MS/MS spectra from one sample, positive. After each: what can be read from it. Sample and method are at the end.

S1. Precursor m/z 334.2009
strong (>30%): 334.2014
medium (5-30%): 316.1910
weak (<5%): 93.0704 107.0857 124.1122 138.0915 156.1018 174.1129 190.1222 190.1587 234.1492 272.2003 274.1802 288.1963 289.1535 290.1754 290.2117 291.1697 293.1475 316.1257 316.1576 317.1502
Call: Likely formula C19H27NO4 ([M+H]+, ion C19H28NO4+). Estimated probability 0.76. Observed at 4.1 min.
Peaks: 93.0704: C7H9+ | 107.0857: C8H11+ | 124.1122: C8H14N+ | 138.0915: C8H12NO+ | 156.1018: C8H14NO2+ | 174.1129: C8H16NO3+ | 190.1222: C12H16NO+ | 190.1587: C13H20N+ | 234.1492: C14H20NO2+ | 274.1802: C17H24NO2+ (C2H4O2 lost) | 288.1963: C18H26NO2+ (CH2O2 lost) | 290.1754: C17H24NO3+ (C2H4O lost) | 290.2117: C18H28NO2+ (CO2 lost) | 316.1910: C19H26NO3+ (H2O lost) | 334.2014: C19H28NO4+ (precursor)

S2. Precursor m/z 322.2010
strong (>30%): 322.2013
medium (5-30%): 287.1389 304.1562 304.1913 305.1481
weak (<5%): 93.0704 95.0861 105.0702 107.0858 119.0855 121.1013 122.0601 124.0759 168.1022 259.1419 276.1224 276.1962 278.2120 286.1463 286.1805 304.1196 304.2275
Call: Composition C18H28NO4+; not identified further. This scan alone may not settle the call. Observed at 4.2 min.

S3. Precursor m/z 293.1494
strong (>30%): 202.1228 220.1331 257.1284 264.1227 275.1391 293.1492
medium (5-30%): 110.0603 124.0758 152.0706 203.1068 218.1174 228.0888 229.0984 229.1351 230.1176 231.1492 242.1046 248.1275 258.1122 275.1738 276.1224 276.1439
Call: Likely formula C15H20N2O4 ([M+H]+, ion C15H21N2O4+). Estimated probability 0.86. Observed at 4.2 min.
Peaks: 110.0603: C6H8NO+ | 124.0758: C7H10NO+ | 152.0706: C8H10NO2+ | 202.1228: C13H16NO+ (C2H5NO3 lost) | 203.1068: C13H15O2+ (C2H6N2O2 lost) | 218.1174: C13H16NO2+ (C2H5NO2 lost) | 220.1331: C13H18NO2+ (C2H3NO2 lost) | 229.0984: C13H13N2O2+ (C2H8O2 lost) | 230.1176: C14H16NO2+ (CH5NO2 lost) | 231.1492: C14H19N2O+ (CH2O3 lost) | 242.1046: C14H14N2O2+• | 257.1284: C15H17N2O2+ (2 H2O lost) | 258.1122: C15H16NO3+ (H2O + NH3 lost) | 264.1227: C14H18NO4+ (CH3N lost) | 275.1391: C15H19N2O3+ (H2O lost) | 293.1492: C15H21N2O4+ (precursor)

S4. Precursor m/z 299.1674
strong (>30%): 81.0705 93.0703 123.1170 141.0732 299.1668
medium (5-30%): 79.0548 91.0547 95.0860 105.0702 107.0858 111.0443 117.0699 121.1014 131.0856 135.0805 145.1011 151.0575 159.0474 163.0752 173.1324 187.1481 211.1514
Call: Best ion formula, uncertain: C16H27O3S+. This scan alone may not settle the call. Estimated probability 0.74. Observed at 4.3 min.
Peaks: 79.0548: C6H7+ | 81.0705: C6H9+ | 91.0547: C7H7+ | 93.0703: C7H9+ | 95.0860: C7H11+ | 105.0702: C8H9+ | 107.0858: C8H11+ | 111.0443: C6H7O2+ | 117.0699: C9H9+ | 123.1170: C9H15+ | 131.0856: C10H11+ | 135.0805: C9H11O+ | 141.0732: C8H13S+ | 145.1011: C11H13+ | 151.0575: C9H11S+ | 159.0474: C7H11O2S+ | 163.0752: C10H11O2+ | 173.1324: C13H17+ | 187.1481: C14H19+ | 211.1514: C13H23S+ (C3H4O3 lost) | 299.1668: C16H27O3S+ (precursor)

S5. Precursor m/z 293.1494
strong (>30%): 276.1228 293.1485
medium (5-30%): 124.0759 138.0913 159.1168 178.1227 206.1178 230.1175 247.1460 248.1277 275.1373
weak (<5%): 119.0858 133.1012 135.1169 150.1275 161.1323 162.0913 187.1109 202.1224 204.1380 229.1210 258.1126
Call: Precursor loses NH3 to 276.1228, H2O + NH3 to 258.1126, CH2O2 to 247.1460. Fragments with one fitting formula: 162.0913 C10H12NO+, 159.1168 C12H15+, 138.0913 C8H12NO+, 135.1169 C10H15+, 124.0759 C7H10NO+, 119.0858 C9H11+. Observed at 4.3 min.

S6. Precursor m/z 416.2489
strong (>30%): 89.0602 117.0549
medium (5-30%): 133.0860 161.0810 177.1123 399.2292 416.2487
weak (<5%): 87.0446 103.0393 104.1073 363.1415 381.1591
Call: [M+NH4]+ of C17H34O10; a weak lead is COC(=O)COCCOCCOCCOCCOCCOCCOCCO or something close to it. Estimated probability 0.52. Observed at 4.3 min.
Candidates for C17H34O10 [M+NH4]+, with the chance of each: COC(=O)COCCOCCOCCOCCOCCOCCOCCO: 38% | something else: 62%
Peaks: 89.0602: C4H9O2+ | 117.0549: C5H9O3+ | 161.0810: C7H13O4+ | 177.1123: C8H17O4+ | 416.2487: C17H38NO10+ (precursor)

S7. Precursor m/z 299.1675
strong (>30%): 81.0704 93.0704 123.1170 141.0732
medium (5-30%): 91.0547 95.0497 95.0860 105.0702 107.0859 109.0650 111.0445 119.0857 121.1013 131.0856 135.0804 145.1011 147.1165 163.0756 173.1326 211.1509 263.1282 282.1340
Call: Ranked ion formulas (unconfirmed): C16H27O3S+ (88% of fragment height). If C16H27O3S+: fragment formulas: 173.1326 C13H17+, 163.0756 C10H11O2+, 147.1165 C11H15+, 145.1011 C11H13+, 141.0732 C8H13S+, 135.0804 C9H11O+, 131.0856 C10H11+, 123.1170 C9H15+, 119.0857 C9H11+, 111.0445 C6H7O2+, 109.0650 C7H9O+, 107.0859 C8H11+, 105.0702 C8H9+, 95.0860 C7H11+, 95.0497 C6H7O+, 93.0704 C7H9+, 91.0547 C7H7+, 81.0704 C6H9+. Observed at 4.4 min.

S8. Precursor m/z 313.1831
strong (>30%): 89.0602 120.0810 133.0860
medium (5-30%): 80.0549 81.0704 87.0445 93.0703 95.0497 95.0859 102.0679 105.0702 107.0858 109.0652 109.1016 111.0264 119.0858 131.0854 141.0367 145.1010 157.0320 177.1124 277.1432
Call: Fragments with one fitting formula: 119.0858 C9H11+, 109.1016 C8H13+, 109.0652 C7H9O+, 107.0858 C8H11+, 105.0702 C8H9+, 95.0859 C7H11+, 95.0497 C6H7O+, 93.0703 C7H9+, 89.0602 C4H9O2+, 87.0445 C4H7O2+, 81.0704 C6H9+. Often a marker: 89.0602 (polyethylene glycol unit); isomers are possible. Observed at 4.6 min.

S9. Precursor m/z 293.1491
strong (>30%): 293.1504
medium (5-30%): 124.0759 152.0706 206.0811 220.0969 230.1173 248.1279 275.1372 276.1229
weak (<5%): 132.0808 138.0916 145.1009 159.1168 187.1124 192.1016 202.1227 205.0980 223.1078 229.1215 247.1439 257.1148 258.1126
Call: Composition C15H21N2O4+; not identified further. This scan alone may not settle the call. Estimated probability 0.97. Observed at 4.6 min.
Peaks: 124.0759: C7H10NO+ | 132.0808: C9H10N+ | 138.0916: C8H12NO+ | 145.1009: C11H13+ | 152.0706: C8H10NO2+ | 159.1168: C12H15+ | 187.1124: C13H15O+ | 192.1016: C11H14NO2+ | 202.1227: C13H16NO+ (C2H5NO3 lost) | 205.0980: C11H13N2O2+ (C4H8O2 lost) | 206.0811: C11H12NO3+ (C4H9NO lost) | 220.0969: C12H14NO3+ (C3H7NO lost) | 223.1078: C11H15N2O3+ (C4H6O lost) | 230.1173: C14H16NO2+ (CH5NO2 lost) | 247.1439: C14H19N2O2+ (CH2O2 lost) | 248.1279: C14H18NO3+ (CH3NO lost) | 258.1126: C15H16NO3+ (H2O + NH3 lost) | 276.1229: C15H18NO4+ (NH3 lost) | 293.1504: C15H21N2O4+ (precursor)

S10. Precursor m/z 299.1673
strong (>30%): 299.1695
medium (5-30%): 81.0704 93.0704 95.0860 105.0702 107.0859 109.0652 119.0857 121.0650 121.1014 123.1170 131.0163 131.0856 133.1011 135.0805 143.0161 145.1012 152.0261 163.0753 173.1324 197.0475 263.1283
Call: Best ion formula, uncertain: C16H27O3S+. Estimated probability 0.75. Observed at 4.6 min.
Peaks: 81.0704: C6H9+ | 93.0704: C7H9+ | 95.0860: C7H11+ | 105.0702: C8H9+ | 107.0859: C8H11+ | 109.0652: C7H9O+ | 119.0857: C9H11+ | 121.0650: C8H9O+ | 123.1170: C9H15+ | 131.0163: C5H7O2S+ | 131.0856: C10H11+ | 135.0805: C9H11O+ | 143.0161: C6H7O2S+ | 145.1012: C11H13+ | 163.0753: C10H11O2+ | 173.1324: C13H17+ | 299.1695: C16H27O3S+ (precursor)

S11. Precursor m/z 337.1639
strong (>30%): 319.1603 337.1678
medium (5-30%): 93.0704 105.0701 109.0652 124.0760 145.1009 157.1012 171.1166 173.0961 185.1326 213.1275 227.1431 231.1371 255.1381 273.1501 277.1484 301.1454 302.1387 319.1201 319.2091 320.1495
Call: Likely formula C18H24O6 ([M+H]+, ion C18H25O6+). Estimated probability 0.91. Observed at 4.6 min.
Peaks: 93.0704: C7H9+ | 105.0701: C8H9+ | 109.0652: C7H9O+ | 145.1009: C11H13+ | 157.1012: C12H13+ | 171.1166: C13H15+ | 173.0961: C12H13O+ | 185.1326: C14H17+ | 213.1275: C15H17O+ | 227.1431: C16H19O+ | 255.1381: C17H19O2+ (CH6O4 lost) | 273.1501: C17H21O3+ (CH2O2 + H2O lost) | 337.1678: C18H25O6+ (precursor)

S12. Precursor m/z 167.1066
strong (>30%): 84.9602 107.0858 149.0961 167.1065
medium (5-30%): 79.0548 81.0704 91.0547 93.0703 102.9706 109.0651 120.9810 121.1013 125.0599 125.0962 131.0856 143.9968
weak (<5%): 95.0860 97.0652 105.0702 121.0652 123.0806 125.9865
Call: Composition C10H15O2+; not identified further. May be an in-source fragment. Estimated probability 1.00. Observed at 4.7 min.
Peaks: 79.0548: C6H7+ (C4H8O2 lost) | 81.0704: C6H9+ (C4H6O2 lost) | 91.0547: C7H7+ (C3H8O2 lost) | 93.0703: C7H9+ (C3H6O2 lost) | 107.0858: C8H11+ (C2H4O2 lost) | 109.0651: C7H9O+ (C3H6O lost) | 125.0599: C7H9O2+ (C3H6 lost) | 125.0962: C8H13O+ (C2H2O lost) | 131.0856: C10H11+ (2 H2O lost) | 149.0961: C10H13O+ (H2O lost) | 167.1065: C10H15O2+ (precursor)

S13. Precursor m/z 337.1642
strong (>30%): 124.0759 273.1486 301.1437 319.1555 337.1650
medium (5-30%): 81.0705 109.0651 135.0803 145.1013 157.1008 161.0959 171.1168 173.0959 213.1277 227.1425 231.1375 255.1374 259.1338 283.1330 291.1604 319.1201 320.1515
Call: Likely formula C18H24O6 ([M+H]+, ion C18H25O6+). Estimated probability 0.91. Observed at 4.8 min.
Peaks: 81.0705: C6H9+ | 109.0651: C7H9O+ | 135.0803: C9H11O+ | 145.1013: C11H13+ | 157.1008: C12H13+ | 161.0959: C11H13O+ | 171.1168: C13H15+ | 173.0959: C12H13O+ | 213.1277: C15H17O+ | 259.1338: C16H19O3+ (C2H6O3 lost) | 273.1486: C17H21O3+ (CH2O2 + H2O lost) | 283.1330: C18H19O3+ (3 H2O lost) | 291.1604: C17H23O4+ (CH2O2 lost) | 301.1437: C18H21O4+ (2 H2O lost) | 319.1555: C18H23O5+ (H2O lost) | 337.1650: C18H25O6+ (precursor)

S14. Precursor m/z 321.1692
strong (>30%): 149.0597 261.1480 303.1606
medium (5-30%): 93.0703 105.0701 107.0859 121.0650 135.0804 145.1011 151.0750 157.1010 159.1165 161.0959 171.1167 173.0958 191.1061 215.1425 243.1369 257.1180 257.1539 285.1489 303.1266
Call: Precursor loses H2O to 303.1606, 2 H2O to 285.1489, C2H4O2 to 261.1480, CH2O2 + H2O to 257.1539. Fragments with one fitting formula: 171.1167 C13H15+, 145.1011 C11H13+, 135.0804 C9H11O+, 121.0650 C8H9O+, 107.0859 C8H11+, 105.0701 C8H9+, 93.0703 C7H9+. Observed at 4.9 min.

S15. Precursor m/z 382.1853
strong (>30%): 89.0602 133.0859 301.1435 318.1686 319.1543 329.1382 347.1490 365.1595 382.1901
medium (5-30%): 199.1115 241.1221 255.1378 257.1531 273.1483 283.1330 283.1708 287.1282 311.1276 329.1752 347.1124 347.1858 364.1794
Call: Ranked ion formulas (unconfirmed): C19H28NO7+ (76% of fragment height). If C19H28NO7+: peaks explained: 365.1595 C19H25O7+, 347.1490 C19H23O6+, 329.1382 C19H21O5+, 319.1543 C18H23O5+, 311.1276 C19H19O4+, 301.1435 C18H21O4+, 287.1282 C17H19O4+, 283.1330 C18H19O3+, 273.1483 C17H21O3+, 255.1378 C17H19O2+, 241.1221 C16H17O2+, 199.1115 C14H15O+, 89.0602 C4H9O2+. Precursor loses NH3 to 365.1595, H2O + NH3 to 347.1490. Observed at 5.0 min.

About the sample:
Source given for the study: environmental samples
Acquired on: Q Exactive
Preparation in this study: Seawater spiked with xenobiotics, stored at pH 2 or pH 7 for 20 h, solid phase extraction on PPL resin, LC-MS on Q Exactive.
Sample metadata: setting: coastal seawater pier; time: 20 h; treatment: xenobiotic mix spike; material: seawater extracted on PPL resin; dose: 0 ng; storage ph: 7
Dataset: Ocean Xenobiotoc PPL Extraction Efficiency Experiment
Accession: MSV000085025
